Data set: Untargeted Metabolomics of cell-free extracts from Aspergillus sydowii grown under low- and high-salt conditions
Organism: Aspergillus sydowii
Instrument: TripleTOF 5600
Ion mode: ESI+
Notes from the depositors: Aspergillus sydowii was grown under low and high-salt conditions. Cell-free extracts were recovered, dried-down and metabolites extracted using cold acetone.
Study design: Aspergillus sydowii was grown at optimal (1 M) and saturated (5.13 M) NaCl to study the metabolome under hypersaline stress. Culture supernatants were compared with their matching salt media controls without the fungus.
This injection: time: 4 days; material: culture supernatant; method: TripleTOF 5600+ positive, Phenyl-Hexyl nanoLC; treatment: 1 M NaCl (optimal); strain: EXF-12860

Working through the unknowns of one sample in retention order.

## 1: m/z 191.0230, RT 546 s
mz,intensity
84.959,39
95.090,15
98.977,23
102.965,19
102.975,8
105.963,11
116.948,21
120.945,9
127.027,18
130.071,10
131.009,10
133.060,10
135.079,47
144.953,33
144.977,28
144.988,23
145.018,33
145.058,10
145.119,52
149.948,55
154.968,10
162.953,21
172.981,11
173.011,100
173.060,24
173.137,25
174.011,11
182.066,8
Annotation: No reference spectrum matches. Formula: undetermined. Precursor loses CH2O2 to 145.018.

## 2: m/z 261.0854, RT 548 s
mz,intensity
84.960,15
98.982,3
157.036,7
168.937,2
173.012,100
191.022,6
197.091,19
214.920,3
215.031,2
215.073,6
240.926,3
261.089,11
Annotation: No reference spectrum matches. Formula candidates: C13H13N2O4+ (score 0.10, explains 43%).

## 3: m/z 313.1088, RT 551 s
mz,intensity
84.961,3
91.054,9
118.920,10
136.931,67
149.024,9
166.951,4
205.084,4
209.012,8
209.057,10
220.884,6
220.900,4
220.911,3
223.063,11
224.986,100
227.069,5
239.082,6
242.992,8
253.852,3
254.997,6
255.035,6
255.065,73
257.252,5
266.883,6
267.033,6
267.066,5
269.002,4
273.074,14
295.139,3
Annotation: Tentative composition C18H17O5+. This scan alone may not settle the call. Some main peaks are unassigned, so the spectrum may be mixed.

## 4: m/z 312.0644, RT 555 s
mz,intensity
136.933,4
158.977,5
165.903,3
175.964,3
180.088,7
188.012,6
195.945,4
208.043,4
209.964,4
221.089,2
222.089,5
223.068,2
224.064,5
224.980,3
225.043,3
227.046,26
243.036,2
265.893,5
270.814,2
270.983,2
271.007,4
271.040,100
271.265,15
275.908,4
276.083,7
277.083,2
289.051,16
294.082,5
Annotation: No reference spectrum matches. Formula candidates: C12H14N3O5S+ (score 0.27, explains 49%).

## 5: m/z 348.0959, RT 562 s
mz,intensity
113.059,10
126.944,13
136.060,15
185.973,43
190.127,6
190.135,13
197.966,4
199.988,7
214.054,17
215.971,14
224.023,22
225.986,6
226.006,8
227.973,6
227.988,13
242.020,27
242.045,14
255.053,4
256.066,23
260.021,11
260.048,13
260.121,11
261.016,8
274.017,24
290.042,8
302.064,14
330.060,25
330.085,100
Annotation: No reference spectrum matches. Formula: undetermined. Precursor loses H2O to 330.085.

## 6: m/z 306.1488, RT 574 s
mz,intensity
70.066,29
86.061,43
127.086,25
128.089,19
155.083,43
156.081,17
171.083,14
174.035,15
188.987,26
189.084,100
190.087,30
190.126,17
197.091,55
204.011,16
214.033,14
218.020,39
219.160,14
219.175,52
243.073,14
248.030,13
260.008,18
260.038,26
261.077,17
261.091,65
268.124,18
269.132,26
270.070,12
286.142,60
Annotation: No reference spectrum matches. Formula: undetermined. Precursor loses HF to 286.142, C2H7N to 261.091. By mass alone: 86.061 C4H8NO+, 70.066 C4H8N+. Commonly read as 70.066 (proline immonium), though other structures fit.

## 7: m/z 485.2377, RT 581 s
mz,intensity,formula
70.067,5,
169.100,7,
173.091,13,
214.116,3,
224.107,4,
226.117,12,
242.112,31,
243.134,3,
244.132,7,
254.117,4,
255.103,4,
268.130,5,C12H18N3O4+
285.156,31,
295.139,15,
297.151,4,
313.154,45,C18H21N2O3+ (loss of C2H12N4O5)
323.173,4,C15H23N4O4+ (loss of C5H10N2O4)
324.176,7,C12H26N3O7+ (loss of C8H7N3O)
334.143,3,
341.177,43,C10H25N6O7+ (loss of C10H8O)
342.180,11,
352.168,54,
355.204,7,
357.185,9,
370.172,94,C15H24N5O6+ (loss of C5H9NO2)
398.201,6,C17H28N5O6+ (loss of C3H5NO2)
467.218,12,
485.239,100,C20H33N6O8+ precursor
Annotation: Likely formula C20H32N6O8 ([M+H]+, ion C20H33N6O8+). Likely class: Polypeptides. This scan alone may not settle the call. (p = 0.88).
Candidates for C20H32N6O8 [M+H]+, with the chance of each: CC(NC(=O)C1CCCN1C(=O)CNC(=O)C(N)CO)C(=O)NCC(=O)N1CCCC1C(=O)O (in silico): 18%; something else: 82%

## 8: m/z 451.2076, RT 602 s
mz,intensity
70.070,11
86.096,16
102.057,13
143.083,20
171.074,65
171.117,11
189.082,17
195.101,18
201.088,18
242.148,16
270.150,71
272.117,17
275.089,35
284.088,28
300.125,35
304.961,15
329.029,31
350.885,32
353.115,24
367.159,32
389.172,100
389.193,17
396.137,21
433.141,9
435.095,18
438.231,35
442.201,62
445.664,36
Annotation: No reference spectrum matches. Formula: undetermined. By mass alone: 171.117 C13H15+, 86.096 C5H12N+. Commonly read as 86.096 (leucine or isoleucine immonium), though other structures fit.

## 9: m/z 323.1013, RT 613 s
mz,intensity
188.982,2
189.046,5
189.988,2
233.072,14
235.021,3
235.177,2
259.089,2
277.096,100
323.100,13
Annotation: Likely metal adduct ion. (p = 0.70)

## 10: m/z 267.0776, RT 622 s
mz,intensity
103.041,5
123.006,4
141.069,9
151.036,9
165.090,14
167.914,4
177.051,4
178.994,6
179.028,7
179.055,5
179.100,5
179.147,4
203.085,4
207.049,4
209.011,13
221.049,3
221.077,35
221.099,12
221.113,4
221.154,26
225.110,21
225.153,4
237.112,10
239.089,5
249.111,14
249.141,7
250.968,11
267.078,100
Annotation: Tentative composition C10H16N2NaO3S+. This ion alone may not settle the call.

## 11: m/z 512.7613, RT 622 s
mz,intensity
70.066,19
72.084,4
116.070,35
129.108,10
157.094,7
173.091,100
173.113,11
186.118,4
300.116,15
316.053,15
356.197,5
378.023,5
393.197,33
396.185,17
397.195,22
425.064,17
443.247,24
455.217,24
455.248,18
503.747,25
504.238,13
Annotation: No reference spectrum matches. Formula: undetermined. By mass alone: 116.070 C5H10NO2+, 70.066 C4H8N+. Commonly read as 70.066 (proline immonium), though other structures fit.

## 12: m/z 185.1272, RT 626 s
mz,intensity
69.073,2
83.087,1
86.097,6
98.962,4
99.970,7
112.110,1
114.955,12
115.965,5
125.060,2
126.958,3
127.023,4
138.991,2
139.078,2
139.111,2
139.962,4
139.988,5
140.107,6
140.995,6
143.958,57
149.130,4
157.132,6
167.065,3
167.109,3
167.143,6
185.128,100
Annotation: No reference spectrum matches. Formula: undetermined. Precursor loses CH3NO to 140.107. By mass alone: 86.097 C5H12N+.

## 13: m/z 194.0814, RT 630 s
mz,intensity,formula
72.046,2,
100.037,8,
107.052,5,
134.058,31,
135.038,4,
135.046,15,
148.074,9,
152.071,100,C8H10NO2+ (loss of C2H2O)
153.046,3,
165.901,4,
176.058,4,
176.076,9,
176.147,3,
194.081,65,C10H12NO3+ precursor
Annotation: Composition C10H12NO3+; not identified further. This scan alone may not settle the call. (p = 0.98)

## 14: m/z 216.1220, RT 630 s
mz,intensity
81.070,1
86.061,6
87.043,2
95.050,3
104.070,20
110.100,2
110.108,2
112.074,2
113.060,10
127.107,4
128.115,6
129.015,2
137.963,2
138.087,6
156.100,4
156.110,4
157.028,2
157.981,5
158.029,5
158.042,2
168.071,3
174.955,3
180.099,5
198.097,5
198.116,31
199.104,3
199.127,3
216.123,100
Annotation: Tentative composition C10H18NO4+. This scan alone may not settle the call.

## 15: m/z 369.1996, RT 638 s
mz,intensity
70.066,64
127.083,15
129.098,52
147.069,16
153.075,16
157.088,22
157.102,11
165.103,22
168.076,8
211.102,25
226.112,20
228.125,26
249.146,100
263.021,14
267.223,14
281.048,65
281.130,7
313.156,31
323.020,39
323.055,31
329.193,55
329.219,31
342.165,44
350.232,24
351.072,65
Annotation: Composition C16H30N2NaO6+; not identified further. This ion alone may not settle the call.

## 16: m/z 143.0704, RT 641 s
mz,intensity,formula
55.058,4,
69.071,42,
73.067,11,
75.029,4,
79.060,9,
83.084,4,
83.096,2,
84.958,9,
97.066,34,
97.100,7,
98.971,7,
114.950,4,
115.076,21,C6H11O2+ (loss of CO)
125.060,100,C7H9O2+ (loss of H2O)
125.101,12,
128.060,3,
143.069,26,C7H11O3+ precursor
Annotation: Tentative composition C7H11O3+. The call may need more than this one scan. (p = 0.54)

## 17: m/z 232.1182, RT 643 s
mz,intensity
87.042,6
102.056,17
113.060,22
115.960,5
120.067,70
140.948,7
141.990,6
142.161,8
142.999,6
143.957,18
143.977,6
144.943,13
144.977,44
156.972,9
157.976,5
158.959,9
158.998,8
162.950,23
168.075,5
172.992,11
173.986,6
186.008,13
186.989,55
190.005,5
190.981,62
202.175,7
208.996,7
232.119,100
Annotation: Tentative composition C10H18NO5+.

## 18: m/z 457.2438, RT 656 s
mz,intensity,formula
136.075,2,
197.128,21,C10H17N2O2+
233.131,3,
261.123,100,C14H17N2O3+ (loss of C10H16N2O2)
281.082,6,C17H13O4+ (loss of C7H20N4O)
286.140,5,C12H20N3O5+ (loss of C12H13N)
287.146,7,
Annotation: [M+H]+ of C24H32N4O5; a weak lead is Mabetailiamide, CC(C)C1NC(=O)C2CCCN2C(=O)C(Cc2ccc(O)cc2)NC(=O)C2CCCN2C1=O or something close to it. Likely class: Carboxylic acids and derivatives. (p = 0.56).
Candidates for C24H32N4O5 [M+H]+, with the chance of each: Mabetailiamide, CC(C)C1NC(=O)C2CCCN2C(=O)C(Cc2ccc(O)cc2)NC(=O)C2CCCN2C1=O: 56%; something else: 44%

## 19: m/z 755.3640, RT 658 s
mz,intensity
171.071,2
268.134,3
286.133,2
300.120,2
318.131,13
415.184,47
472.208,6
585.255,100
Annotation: Tentative composition C32H51N8O13+. (p = 0.68)
